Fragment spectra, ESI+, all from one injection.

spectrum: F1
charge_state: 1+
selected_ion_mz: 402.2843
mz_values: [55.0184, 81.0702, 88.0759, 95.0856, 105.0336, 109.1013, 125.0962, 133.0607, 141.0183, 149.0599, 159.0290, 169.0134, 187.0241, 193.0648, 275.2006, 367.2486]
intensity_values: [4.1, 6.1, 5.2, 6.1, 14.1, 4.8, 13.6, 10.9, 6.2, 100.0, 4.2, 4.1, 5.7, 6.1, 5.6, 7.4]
ann: ["C3H3O+", "C6H9+", null, "C7H11+", "C7H5O+", "C8H13+", "C8H13O+", null, "C6H5O4+", "C9H9O2+", "C6H7O5+", "C7H5O5+", "C7H7O6+", null, "C18H27O2+", "C21H35O5+"]
Result: Likely formula C21H36O6 ([M+NH4]+, ion C21H40NO6+). Elutes at 229 s.

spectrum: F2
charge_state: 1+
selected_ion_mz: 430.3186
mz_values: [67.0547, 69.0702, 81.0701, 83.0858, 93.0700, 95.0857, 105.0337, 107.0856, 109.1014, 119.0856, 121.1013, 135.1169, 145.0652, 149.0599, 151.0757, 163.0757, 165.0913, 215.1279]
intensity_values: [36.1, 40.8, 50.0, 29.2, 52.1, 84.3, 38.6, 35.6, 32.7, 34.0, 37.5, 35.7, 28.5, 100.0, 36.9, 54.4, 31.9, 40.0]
ann: ["C5H7+", "C5H9+", "C6H9+", "C6H11+", "C7H9+", "C7H11+", "C7H5O+", "C8H11+", "C8H13+", "C9H11+", "C9H13+", "C10H15+", "C10H9O+", "C9H9O2+", "C9H11O2+", "C10H11O2+", "C10H13O2+", "C11H19O4+"]
Result: Best ion formula, uncertain: C23H44NO6+. This scan alone may not settle the call. Elutes at 230 s.

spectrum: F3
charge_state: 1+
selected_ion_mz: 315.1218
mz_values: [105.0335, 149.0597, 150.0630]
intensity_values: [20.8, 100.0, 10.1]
ann: ["C7H5O+ benzoyl", "C9H9O2+", null]
Result: Likely Diethylene glycol dibenzoate, O=C(OCCOCCOC(=O)c1ccccc1)c1ccccc1 (C18H18O5, [M+H]+). Elutes at 230 s.
Structure candidates for C18H18O5 [M+H]+, most likely first: Diethylene glycol dibenzoate, O=C(OCCOCCOC(=O)c1ccccc1)c1ccccc1, p=0.84; not listed, p=0.16

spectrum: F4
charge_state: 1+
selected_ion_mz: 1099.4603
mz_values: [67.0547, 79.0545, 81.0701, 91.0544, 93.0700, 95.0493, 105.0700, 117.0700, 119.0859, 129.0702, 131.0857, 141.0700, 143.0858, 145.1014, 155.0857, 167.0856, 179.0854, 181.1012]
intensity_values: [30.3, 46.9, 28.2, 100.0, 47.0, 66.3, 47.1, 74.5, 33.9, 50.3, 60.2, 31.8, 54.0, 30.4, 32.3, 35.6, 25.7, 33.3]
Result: Small ions: 155.0857 C12H11+, 145.1014 C11H13+, 143.0858 C11H11+, 141.0700 C11H9+, 131.0857 C10H11+, 129.0702 C10H9+, 119.0859 C9H11+, 117.0700 C9H9+, 105.0700 C8H9+, 93.0700 C7H9+, 91.0544 C7H7+, 81.0701 C6H9+, 79.0545 C6H7+, 67.0547 C5H7+. Elutes at 230 s.

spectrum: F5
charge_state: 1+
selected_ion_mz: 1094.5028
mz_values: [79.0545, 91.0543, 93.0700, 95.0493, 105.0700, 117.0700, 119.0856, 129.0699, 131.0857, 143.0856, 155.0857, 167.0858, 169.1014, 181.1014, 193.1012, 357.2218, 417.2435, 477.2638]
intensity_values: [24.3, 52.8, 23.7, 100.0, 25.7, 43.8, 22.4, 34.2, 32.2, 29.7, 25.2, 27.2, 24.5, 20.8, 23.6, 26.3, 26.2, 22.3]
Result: Small ions: 169.1014 C13H13+, 155.0857 C12H11+, 143.0856 C11H11+, 131.0857 C10H11+, 129.0699 C10H9+, 119.0856 C9H11+, 117.0700 C9H9+, 105.0700 C8H9+, 93.0700 C7H9+, 91.0543 C7H7+, 79.0545 C6H7+. Elutes at 230 s.

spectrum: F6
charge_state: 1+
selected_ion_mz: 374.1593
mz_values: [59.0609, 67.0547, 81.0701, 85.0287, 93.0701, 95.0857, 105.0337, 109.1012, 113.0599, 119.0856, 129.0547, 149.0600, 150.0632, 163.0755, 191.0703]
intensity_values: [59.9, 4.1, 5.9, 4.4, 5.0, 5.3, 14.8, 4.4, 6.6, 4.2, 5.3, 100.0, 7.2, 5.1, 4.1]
ann: [null, "C5H7+", "C6H9+", "C4H5O2+", "C7H9+", "C7H11+", "C7H5O+", "C8H13+", "C6H9O2+", "C9H11+", "C6H9O3+", "C9H9O2+", null, "C10H11O2+", "C11H11O3+"]
Result: Likely formula C20H20O6 ([M+NH4]+, ion C20H24NO6+). Elutes at 231 s.

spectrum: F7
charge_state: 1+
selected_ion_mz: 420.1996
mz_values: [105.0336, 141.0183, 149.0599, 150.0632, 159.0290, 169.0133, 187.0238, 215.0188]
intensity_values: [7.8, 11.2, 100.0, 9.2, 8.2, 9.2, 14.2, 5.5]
ann: ["C7H5O+ benzoyl", "C6H5O4+", "C9H9O2+", null, "C6H7O5+", "C7H5O5+", "C7H7O6+", "C8H7O7+"]
Result: Likely 2-[2-[2-(2-benzoyloxyethoxy)ethoxy]ethoxy]ethyl benzoate, O=C(OCCOCCOCCOCCOC(=O)c1ccccc1)c1ccccc1 (C22H26O7, [M+NH4]+). Likely class: Benzene and substituted derivatives. Elutes at 231 s.
Structure candidates for C22H26O7 [M+NH4]+, most likely first: 2-[2-[2-(2-benzoyloxyethoxy)ethoxy]ethoxy]ethyl benzoate, O=C(OCCOCCOCCOCCOC(=O)c1ccccc1)c1ccccc1, p=0.74; not listed, p=0.26

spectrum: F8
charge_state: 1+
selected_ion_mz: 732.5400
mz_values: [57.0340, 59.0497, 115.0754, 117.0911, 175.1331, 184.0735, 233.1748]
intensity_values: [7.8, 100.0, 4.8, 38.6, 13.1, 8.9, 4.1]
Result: Small ions: 59.0497 C3H7O+, 57.0340 C3H5O+. Tentative formulas, best first: C43H74NO8+ (88% of fragment height). Elutes at 233 s.

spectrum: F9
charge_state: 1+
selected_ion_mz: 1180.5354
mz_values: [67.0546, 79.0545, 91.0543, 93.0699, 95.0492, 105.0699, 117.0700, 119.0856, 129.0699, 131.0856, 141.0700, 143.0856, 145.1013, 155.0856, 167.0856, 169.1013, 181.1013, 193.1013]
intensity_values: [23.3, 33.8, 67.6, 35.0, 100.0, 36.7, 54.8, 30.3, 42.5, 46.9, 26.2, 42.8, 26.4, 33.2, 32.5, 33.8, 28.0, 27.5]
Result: Small ions: 169.1013 C13H13+, 155.0856 C12H11+, 145.1013 C11H13+, 143.0856 C11H11+, 141.0700 C11H9+, 131.0856 C10H11+, 129.0699 C10H9+, 119.0856 C9H11+, 117.0700 C9H9+, 105.0699 C8H9+, 93.0699 C7H9+, 91.0543 C7H7+, 79.0545 C6H7+, 67.0546 C5H7+. Elutes at 235 s.

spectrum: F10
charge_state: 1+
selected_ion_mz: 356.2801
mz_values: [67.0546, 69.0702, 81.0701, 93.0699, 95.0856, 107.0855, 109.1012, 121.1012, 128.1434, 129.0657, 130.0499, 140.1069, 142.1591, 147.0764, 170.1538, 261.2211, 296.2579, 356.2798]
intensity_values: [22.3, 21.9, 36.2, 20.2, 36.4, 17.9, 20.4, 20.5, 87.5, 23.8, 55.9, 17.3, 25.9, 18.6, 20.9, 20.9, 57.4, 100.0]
ann: ["C5H7+", "C5H9+", "C6H9+", "C7H9+", "C7H11+", "C8H11+", "C8H13+", "C9H13+", "C8H18N+", null, "C5H8NO3+", "C8H14NO+", "C9H20N+", null, "C10H20NO+", "C18H29O+", "C18H34NO2+", "precursor"]
Result: Best ion formula, uncertain: C20H38NO4+. Elutes at 235 s.

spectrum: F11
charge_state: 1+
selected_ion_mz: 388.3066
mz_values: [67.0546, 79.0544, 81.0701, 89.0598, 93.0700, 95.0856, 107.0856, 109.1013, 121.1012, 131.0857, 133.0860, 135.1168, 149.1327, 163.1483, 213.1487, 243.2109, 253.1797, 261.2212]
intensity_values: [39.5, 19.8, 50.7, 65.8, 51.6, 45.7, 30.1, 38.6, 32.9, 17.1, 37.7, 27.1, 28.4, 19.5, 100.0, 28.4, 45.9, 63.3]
ann: ["C5H7+", "C6H7+", "C6H9+", null, "C7H9+", "C7H11+", "C8H11+", "C8H13+", "C9H13+", "C10H11+", null, "C10H15+", "C11H17+", "C12H19+", "C12H21O3+", "C18H27+", null, "C18H29O+"]
Result: A weak lead: MG 18:2;O, C21H38O5, [M+NH4]+. This scan alone may not settle the call. Elutes at 236 s.

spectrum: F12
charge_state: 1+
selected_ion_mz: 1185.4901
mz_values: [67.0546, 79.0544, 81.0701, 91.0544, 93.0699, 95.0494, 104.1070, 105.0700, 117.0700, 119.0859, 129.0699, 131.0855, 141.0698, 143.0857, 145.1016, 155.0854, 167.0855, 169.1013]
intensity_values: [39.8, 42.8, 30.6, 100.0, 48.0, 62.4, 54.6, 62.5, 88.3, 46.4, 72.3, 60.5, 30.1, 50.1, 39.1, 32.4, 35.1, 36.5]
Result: Small ions: 169.1013 C13H13+, 155.0854 C12H11+, 145.1016 C11H13+, 143.0857 C11H11+, 141.0698 C11H9+, 131.0855 C10H11+, 129.0699 C10H9+, 119.0859 C9H11+, 117.0700 C9H9+, 105.0700 C8H9+, 104.1070 C5H14NO+, 93.0699 C7H9+, 91.0544 C7H7+, 81.0701 C6H9+, 79.0544 C6H7+, 67.0546 C5H7+. Elutes at 236 s.

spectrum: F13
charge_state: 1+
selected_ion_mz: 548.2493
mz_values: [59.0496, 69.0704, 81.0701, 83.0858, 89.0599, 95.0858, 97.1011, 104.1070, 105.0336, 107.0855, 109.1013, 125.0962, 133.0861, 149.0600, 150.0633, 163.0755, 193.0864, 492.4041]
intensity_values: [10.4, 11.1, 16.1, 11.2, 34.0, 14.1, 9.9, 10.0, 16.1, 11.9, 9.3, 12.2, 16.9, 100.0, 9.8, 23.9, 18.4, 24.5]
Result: Small ions: 109.1013 C8H13+, 107.0855 C8H11+, 104.1070 C5H14NO+, 97.1011 C7H13+, 95.0858 C7H11+, 89.0599 C4H9O2+, 83.0858 C6H11+, 81.0701 C6H9+, 69.0704 C5H9+, 59.0496 C3H7O+. Tentative formulas, best first: C28H38NO10+ (90% of fragment height). Elutes at 236 s.

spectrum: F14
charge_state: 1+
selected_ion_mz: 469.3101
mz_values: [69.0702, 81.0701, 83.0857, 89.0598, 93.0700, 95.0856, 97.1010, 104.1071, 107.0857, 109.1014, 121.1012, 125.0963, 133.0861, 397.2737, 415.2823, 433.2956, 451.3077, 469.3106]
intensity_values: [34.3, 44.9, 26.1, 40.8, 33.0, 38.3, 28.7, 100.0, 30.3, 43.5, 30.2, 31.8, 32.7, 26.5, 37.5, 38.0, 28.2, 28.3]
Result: Small ions: 121.1012 C9H13+, 109.1014 C8H13+, 107.0857 C8H11+, 104.1071 C5H14NO+, 97.1010 C7H13+, 95.0856 C7H11+, 93.0700 C7H9+, 89.0598 C4H9O2+, 83.0857 C6H11+, 81.0701 C6H9+, 69.0702 C5H9+. Elutes at 237 s.

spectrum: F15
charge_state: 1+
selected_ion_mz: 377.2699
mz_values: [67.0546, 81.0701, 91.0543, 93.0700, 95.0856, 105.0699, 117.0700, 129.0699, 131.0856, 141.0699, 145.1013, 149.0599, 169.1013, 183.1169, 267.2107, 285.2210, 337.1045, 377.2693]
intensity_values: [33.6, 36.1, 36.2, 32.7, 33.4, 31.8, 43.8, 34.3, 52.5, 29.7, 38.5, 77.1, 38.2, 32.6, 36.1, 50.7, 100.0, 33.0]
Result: Small ions: 169.1013 C13H13+, 145.1013 C11H13+, 141.0699 C11H9+, 131.0856 C10H11+, 129.0699 C10H9+, 117.0700 C9H9+, 105.0699 C8H9+, 95.0856 C7H11+, 93.0700 C7H9+, 91.0543 C7H7+, 81.0701 C6H9+, 67.0546 C5H7+. Elutes at 237 s.

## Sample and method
Species: Homo sapiens
Mass spectrometer: Q Exactive
Extract: ethanol-water (9:1)
Method: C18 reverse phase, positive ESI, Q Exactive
Time: day 6
Material: feces
